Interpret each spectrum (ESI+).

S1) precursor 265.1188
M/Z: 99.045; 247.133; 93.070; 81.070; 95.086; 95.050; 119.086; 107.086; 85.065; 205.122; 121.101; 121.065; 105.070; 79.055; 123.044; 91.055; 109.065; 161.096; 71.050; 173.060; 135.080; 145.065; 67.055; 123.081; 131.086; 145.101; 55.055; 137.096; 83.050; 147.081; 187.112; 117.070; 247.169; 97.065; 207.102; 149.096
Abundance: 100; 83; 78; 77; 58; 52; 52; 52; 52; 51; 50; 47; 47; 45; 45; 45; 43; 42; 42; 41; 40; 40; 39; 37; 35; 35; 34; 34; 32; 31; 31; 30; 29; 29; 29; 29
label: C5H7O2+; -; C7H9+; C6H9+; C7H11+; C6H7O+; C9H11+; C8H11+; C5H9O+; -; -; C8H9O+; C8H9+; C6H7+; C7H7O2+; C7H7+; C7H9O+; C11H13O+; C4H7O+; C11H9O2+; C9H11O+; C10H9O+; C5H7+; -; C10H11+; C11H13+; C4H7+; C9H13O+; C5H7O+; C10H11O+; -; C9H9+; -; C6H9O+; C12H15O3+; C10H13O+
What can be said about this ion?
Ion formula probably C13H17N2O4+. A better scan would help confirm this. (p = 0.85). tR 58 s.

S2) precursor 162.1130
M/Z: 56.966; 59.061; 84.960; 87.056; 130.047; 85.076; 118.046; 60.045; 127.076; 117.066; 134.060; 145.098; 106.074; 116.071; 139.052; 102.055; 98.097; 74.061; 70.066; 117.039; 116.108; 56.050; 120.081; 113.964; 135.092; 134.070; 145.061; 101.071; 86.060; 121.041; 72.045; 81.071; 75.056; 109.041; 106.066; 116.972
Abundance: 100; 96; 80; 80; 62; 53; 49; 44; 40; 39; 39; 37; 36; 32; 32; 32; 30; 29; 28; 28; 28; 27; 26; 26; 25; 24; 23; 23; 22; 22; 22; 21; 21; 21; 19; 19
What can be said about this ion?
Ion formula probably C7H16NO3+. Much of the strong signal is not assigned to this ion. tR 58 s.

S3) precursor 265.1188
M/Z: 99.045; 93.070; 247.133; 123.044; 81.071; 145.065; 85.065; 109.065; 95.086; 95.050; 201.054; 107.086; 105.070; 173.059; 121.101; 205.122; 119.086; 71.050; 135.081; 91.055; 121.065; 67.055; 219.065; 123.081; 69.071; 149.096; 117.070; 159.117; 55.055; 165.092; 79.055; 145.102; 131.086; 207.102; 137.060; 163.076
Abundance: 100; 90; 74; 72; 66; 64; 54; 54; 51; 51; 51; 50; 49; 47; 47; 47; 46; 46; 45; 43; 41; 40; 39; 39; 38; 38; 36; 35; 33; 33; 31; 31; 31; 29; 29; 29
label: C5H7O2+; C7H9+; -; C7H7O2+; C6H9+; C10H9O+; C5H9O+; C7H9O+; C7H11+; C6H7O+; C12H9O3+; C8H11+; C8H9+; C11H9O2+; -; -; C9H11+; C4H7O+; C9H11O+; C7H7+; C8H9O+; C5H7+; C12H11O4+; -; C5H9+; C10H13O+; C9H9+; C12H15+; C4H7+; C10H13O2+; C6H7+; C11H13+; C10H11+; C12H15O3+; C8H9O2+; C10H11O2+
Annotation?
Ion formula probably C13H17N2O4+. A better scan would help confirm this. (p = 0.85). tR 58 s.

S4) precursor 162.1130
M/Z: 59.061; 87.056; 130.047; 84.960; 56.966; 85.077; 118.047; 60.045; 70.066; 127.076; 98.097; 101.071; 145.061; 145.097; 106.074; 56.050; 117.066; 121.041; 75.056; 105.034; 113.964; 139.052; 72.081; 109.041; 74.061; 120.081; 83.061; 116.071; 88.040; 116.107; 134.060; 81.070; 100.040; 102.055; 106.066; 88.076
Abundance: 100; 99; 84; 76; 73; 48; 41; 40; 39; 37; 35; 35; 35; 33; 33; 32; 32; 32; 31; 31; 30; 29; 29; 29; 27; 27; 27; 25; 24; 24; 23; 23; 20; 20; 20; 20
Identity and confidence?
Ion formula probably C7H16NO3+. Much of the strong signal is not assigned to this ion. tR 59 s.

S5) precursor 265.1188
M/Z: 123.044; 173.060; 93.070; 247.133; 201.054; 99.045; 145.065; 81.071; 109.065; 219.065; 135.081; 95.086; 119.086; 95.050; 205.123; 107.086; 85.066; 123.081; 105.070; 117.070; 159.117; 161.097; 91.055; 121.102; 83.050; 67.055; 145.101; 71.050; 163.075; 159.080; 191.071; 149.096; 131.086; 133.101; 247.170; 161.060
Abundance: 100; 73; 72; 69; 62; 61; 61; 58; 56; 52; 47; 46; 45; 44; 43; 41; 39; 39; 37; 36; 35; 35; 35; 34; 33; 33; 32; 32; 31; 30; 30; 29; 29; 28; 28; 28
label: C7H7O2+; C11H9O2+; C7H9+; -; C12H9O3+; C5H7O2+; C10H9O+; C6H9+; C7H9O+; C12H11O4+; C9H11O+; C7H11+; C9H11+; C6H7O+; -; C8H11+; C5H9O+; -; C8H9+; C9H9+; C12H15+; C11H13O+; C7H7+; -; C5H7O+; C5H7+; C11H13+; C4H7O+; C10H11O2+; C11H11O+; C11H11O3+; C10H13O+; C10H11+; C10H13+; -; C10H9O2+
What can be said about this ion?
Ion formula probably C13H17N2O4+. (p = 0.60). tR 59 s.

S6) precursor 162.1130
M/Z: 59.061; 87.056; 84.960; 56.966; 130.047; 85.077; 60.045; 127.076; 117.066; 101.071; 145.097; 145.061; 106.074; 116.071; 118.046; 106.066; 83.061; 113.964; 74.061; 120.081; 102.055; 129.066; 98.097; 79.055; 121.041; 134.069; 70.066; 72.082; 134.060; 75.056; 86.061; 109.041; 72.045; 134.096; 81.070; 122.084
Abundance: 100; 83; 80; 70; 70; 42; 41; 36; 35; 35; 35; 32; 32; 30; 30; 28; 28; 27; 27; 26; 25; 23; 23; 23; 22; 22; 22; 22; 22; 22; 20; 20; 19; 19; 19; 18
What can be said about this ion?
Ion formula probably C7H16NO3+. Much of the strong signal is not assigned to this ion. tR 59 s.

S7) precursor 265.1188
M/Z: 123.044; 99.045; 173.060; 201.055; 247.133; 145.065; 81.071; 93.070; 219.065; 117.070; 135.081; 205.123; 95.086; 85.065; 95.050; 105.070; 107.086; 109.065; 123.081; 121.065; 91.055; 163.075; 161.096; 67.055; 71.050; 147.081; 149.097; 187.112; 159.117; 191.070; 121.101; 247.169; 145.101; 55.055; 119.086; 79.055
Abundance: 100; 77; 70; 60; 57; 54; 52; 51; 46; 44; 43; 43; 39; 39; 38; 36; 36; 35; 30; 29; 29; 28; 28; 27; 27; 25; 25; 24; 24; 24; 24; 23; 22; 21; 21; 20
label: C7H7O2+; C5H7O2+; C11H9O2+; C12H9O3+; -; C10H9O+; C6H9+; C7H9+; C12H11O4+; C9H9+; C9H11O+; -; C7H11+; C5H9O+; C6H7O+; C8H9+; C8H11+; C7H9O+; -; C8H9O+; C7H7+; C10H11O2+; C11H13O+; C5H7+; C4H7O+; C10H11O+; C10H13O+; -; C12H15+; C11H11O3+; -; -; C11H13+; C4H7+; C9H11+; C6H7+
Best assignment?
Ion formula probably C13H17N2O4+. (p = 0.86). tR 59 s.

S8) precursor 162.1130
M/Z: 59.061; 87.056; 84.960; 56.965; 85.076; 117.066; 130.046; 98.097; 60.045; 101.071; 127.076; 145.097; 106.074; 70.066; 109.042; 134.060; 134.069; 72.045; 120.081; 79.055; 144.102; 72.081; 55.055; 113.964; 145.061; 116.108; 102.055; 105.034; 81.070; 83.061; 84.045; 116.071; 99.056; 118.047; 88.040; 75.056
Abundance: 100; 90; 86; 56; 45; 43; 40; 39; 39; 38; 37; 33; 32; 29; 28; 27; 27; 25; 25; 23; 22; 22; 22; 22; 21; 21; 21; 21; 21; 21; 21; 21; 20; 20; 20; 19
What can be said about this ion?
Ion formula probably C7H16NO3+. tR 60 s.

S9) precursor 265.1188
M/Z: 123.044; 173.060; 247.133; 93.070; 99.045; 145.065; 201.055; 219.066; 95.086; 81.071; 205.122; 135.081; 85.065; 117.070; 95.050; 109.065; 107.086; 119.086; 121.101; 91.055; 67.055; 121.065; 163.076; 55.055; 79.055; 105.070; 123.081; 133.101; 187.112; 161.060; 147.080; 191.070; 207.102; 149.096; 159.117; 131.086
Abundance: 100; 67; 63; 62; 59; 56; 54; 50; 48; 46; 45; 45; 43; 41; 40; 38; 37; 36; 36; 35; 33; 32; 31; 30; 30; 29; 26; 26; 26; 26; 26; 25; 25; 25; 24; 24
label: C7H7O2+; C11H9O2+; -; C7H9+; C5H7O2+; C10H9O+; C12H9O3+; C12H11O4+; C7H11+; C6H9+; -; C9H11O+; C5H9O+; C9H9+; C6H7O+; C7H9O+; C8H11+; C9H11+; -; C7H7+; C5H7+; C8H9O+; C10H11O2+; C4H7+; C6H7+; C8H9+; -; C10H13+; -; C10H9O2+; C10H11O+; C11H11O3+; C12H15O3+; C10H13O+; C12H15+; C10H11+
What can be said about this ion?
Ion formula probably C13H17N2O4+. (p = 0.60). tR 60 s.

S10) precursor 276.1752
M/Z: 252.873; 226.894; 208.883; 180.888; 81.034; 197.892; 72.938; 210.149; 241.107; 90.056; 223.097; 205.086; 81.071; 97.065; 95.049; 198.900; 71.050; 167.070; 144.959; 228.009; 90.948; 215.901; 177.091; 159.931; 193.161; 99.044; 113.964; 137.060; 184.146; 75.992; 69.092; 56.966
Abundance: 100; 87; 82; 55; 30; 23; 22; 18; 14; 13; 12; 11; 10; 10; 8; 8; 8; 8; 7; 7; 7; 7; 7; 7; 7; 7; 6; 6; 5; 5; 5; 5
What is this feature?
Ion formula probably C20H22N+. Much of the strong signal is not assigned to this ion. tR 60 s.

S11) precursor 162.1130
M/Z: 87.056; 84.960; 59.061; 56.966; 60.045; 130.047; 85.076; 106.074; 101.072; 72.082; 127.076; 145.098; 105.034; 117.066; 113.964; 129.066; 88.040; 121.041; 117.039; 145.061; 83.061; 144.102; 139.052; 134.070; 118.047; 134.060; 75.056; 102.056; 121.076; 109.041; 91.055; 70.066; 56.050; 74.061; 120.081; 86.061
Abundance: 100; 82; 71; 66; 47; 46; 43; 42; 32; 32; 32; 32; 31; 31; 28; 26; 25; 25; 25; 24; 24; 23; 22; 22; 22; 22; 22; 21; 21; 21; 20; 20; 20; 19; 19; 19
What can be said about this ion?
Ion formula probably C7H16NO3+. Much of the strong signal is not assigned to this ion. tR 60 s.

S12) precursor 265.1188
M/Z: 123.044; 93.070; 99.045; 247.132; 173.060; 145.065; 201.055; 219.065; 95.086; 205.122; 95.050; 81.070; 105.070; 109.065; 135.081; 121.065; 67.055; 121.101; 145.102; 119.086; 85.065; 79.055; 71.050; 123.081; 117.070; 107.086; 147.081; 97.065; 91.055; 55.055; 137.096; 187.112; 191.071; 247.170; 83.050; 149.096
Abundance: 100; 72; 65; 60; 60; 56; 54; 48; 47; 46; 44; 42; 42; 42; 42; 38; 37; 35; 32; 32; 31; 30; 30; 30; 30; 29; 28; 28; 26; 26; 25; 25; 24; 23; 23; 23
label: C7H7O2+; C7H9+ (*Cc1ccccc1); C5H7O2+; -; C11H9O2+; C10H9O+; C12H9O3+; C12H11O4+; C7H11+; -; C6H7O+; C6H9+; C8H9+; C7H9O+; C9H11O+; C8H9O+ (*C(=O)Cc1ccccc1); C5H7+; -; C11H13+; C9H11+; C5H9O+; C6H7+ (*c1ccccc1); C4H7O+; -; C9H9+; C8H11+; C10H11O+; C6H9O+; C7H7+ benzyl/tropylium; C4H7+; C9H13O+; -; C11H11O3+; -; C5H7O+; C10H13O+
Best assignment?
[M+H]+ of C13H16N2O4, probably Phenylacetylglutamine, NC(=O)CCC(NC(=O)Cc1ccccc1)C(=O)O. A better scan would help confirm this. (p = 0.75). tR 61 s.
Ranked candidates for C13H16N2O4 [M+H]+: 0.75 Phenylacetylglutamine, NC(=O)CCC(NC(=O)Cc1ccccc1)C(=O)O; 0.03 NC(=O)CCC(NC(=O)C=CC1C=CC=C1)C(=O)O (in silico); 0.22 none of these

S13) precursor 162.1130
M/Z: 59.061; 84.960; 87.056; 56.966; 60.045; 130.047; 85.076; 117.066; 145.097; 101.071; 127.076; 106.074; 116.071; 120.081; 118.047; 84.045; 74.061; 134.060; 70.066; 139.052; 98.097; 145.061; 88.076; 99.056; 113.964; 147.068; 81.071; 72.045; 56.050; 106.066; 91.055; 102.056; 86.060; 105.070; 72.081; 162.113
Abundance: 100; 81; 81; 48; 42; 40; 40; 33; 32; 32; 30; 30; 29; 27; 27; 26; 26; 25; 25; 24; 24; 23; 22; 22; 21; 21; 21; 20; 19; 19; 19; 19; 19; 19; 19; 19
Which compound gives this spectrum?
Ion formula probably C7H16NO3+. tR 61 s.

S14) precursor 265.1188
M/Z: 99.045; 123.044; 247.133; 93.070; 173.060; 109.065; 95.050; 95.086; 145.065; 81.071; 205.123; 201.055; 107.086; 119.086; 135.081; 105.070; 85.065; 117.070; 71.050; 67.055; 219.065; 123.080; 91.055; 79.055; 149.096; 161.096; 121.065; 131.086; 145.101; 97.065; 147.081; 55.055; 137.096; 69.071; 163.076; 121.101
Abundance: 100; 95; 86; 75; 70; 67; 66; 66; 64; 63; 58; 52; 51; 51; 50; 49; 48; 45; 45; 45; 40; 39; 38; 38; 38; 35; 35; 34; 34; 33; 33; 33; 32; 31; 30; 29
label: C5H7O2+; C7H7O2+; -; C7H9+ (*Cc1ccccc1); C11H9O2+; C7H9O+; C6H7O+; C7H11+; C10H9O+; C6H9+; -; C12H9O3+; C8H11+; C9H11+; C9H11O+; C8H9+; C5H9O+; C9H9+; C4H7O+; C5H7+; C12H11O4+; -; C7H7+ benzyl/tropylium; C6H7+ (*c1ccccc1); C10H13O+; C11H13O+; C8H9O+ (*C(=O)Cc1ccccc1); C10H11+; C11H13+; C6H9O+; C10H11O+; C4H7+; C9H13O+; C5H9+; C10H11O2+; -
Best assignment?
[M+H]+ of C13H16N2O4, probably Phenylacetylglutamine, NC(=O)CCC(NC(=O)Cc1ccccc1)C(=O)O. A better scan would help confirm this. (p = 0.75). tR 61 s.
Ranked candidates for C13H16N2O4 [M+H]+: 0.75 Phenylacetylglutamine, NC(=O)CCC(NC(=O)Cc1ccccc1)C(=O)O; 0.03 NC(=O)CCC(NC(=O)C=CC1C=CC=C1)C(=O)O (in silico); 0.22 none of these

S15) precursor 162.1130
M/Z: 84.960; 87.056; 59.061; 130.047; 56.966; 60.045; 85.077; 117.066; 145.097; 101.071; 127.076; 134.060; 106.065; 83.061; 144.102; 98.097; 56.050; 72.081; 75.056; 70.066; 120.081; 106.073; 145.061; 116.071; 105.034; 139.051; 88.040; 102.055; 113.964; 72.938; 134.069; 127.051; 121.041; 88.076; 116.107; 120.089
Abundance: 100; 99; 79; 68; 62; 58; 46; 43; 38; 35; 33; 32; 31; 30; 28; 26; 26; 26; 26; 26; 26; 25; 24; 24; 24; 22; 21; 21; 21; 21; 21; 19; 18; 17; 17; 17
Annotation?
The ion is C7H16NO3+. Much of the strong signal is not assigned to this ion. tR 62 s.

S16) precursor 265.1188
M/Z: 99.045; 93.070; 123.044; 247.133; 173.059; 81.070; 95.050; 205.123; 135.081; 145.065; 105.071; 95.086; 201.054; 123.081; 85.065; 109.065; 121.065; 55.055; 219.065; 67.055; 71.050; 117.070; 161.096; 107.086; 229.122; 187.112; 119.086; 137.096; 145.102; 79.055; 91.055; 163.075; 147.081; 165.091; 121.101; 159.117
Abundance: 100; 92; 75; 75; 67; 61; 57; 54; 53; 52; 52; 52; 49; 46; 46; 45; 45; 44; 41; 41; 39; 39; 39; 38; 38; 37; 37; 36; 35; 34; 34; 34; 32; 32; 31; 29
label: C5H7O2+; C7H9+ (*Cc1ccccc1); C7H7O2+; -; C11H9O2+; C6H9+; C6H7O+; -; C9H11O+; C10H9O+; C8H9+; C7H11+; C12H9O3+; -; C5H9O+; C7H9O+; C8H9O+ (*C(=O)Cc1ccccc1); C4H7+; C12H11O4+; C5H7+; C4H7O+; C9H9+; C11H13O+; C8H11+; -; -; C9H11+; C9H13O+; C11H13+; C6H7+ (*c1ccccc1); C7H7+ benzyl/tropylium; C10H11O2+; C10H11O+; C10H13O2+; -; C12H15+
Best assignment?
[M+H]+ of C13H16N2O4, probably Phenylacetylglutamine, NC(=O)CCC(NC(=O)Cc1ccccc1)C(=O)O. Likely class: Carboxylic acids and derivatives. A better scan would help confirm this. (p = 0.74). tR 62 s.
Ranked candidates for C13H16N2O4 [M+H]+: 0.74 Phenylacetylglutamine, NC(=O)CCC(NC(=O)Cc1ccccc1)C(=O)O; 0.26 none of these

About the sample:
Source given for the study: chemicals
Instrument: Q Exactive Plus
Sample: dose: 50 uM; time: 10080 min; material: phenylacetyl L-glutamine; setting: Floor surface
Title: Swabbing Project Massive Documents data
Keywords: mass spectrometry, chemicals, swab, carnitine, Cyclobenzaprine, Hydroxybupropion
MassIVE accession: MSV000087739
